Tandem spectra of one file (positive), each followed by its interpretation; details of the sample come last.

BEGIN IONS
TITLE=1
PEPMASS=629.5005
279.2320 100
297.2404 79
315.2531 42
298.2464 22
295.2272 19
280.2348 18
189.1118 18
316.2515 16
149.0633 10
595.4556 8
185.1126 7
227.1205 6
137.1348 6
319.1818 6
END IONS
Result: Unassigned. It comes off at 309 s.

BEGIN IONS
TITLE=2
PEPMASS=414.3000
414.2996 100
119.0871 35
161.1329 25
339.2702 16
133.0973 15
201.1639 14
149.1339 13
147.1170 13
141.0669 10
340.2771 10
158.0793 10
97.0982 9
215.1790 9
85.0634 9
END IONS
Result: Composition C26H40NO3+; not identified further. It comes off at 311 s.

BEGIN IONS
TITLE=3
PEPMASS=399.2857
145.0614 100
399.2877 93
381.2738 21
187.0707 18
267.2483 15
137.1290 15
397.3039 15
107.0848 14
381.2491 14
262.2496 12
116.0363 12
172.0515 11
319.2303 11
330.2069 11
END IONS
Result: Best ion formula, uncertain: C21H39N2O5+. (p = 0.57). It comes off at 332 s.
Peak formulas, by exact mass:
- 399.2877 C21H39N2O5+ (precursor)
- 381.2738 C21H37N2O4+
- 381.2491 C21H35NO5+•
- 187.0707 C7H11N2O4+
- 172.0515 C11H8O2+•
- 145.0614 C5H9N2O3+
- 116.0363 C7H4N2+•
- 107.0848 C8H11+

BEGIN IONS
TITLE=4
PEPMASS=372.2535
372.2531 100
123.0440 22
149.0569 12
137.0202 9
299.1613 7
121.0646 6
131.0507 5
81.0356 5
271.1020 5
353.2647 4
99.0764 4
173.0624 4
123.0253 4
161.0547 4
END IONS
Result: Composition C23H34NO3+; not identified further. It comes off at 333 s.

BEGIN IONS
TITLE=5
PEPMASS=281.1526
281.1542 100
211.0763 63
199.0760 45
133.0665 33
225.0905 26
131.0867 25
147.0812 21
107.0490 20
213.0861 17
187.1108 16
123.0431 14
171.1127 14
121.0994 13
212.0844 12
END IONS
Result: Best ion formula, uncertain: C19H21O2+. This scan alone may not settle the call. It comes off at 335 s.

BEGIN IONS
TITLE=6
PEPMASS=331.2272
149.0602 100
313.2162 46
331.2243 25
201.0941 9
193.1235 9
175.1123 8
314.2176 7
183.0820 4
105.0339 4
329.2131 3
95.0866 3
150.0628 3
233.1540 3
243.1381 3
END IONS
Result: Composition C21H31O3+; not identified further. This scan alone may not settle the call. (p = 0.97). It comes off at 350 s.
Peak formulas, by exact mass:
- 331.2243 C21H31O3+ (precursor)
- 313.2162 C21H29O2+
- 175.1123 C12H15O+
- 149.0602 C9H9O2+

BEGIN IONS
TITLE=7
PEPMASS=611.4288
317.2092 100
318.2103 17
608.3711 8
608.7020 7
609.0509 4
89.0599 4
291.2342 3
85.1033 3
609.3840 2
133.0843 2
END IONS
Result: Tentatively the lipid FA 18:3;O (C18H30O3, [2M+Na]+). Another ion of the same compound would help confirm this. (p = 0.70). It comes off at 365 s.
Peak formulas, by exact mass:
- 317.2092 C18H30NaO3+

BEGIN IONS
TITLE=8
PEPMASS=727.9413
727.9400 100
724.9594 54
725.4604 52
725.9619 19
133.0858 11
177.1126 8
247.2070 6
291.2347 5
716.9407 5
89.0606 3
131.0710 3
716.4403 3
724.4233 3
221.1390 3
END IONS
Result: Small ions: 131.0710 C6H11O3+, 89.0606 C4H9O2+. It comes off at 368 s.

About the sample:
Organism or sample type: Homo sapiens
Instrument: maXis
Material: feces
Title: Danone fermentation study
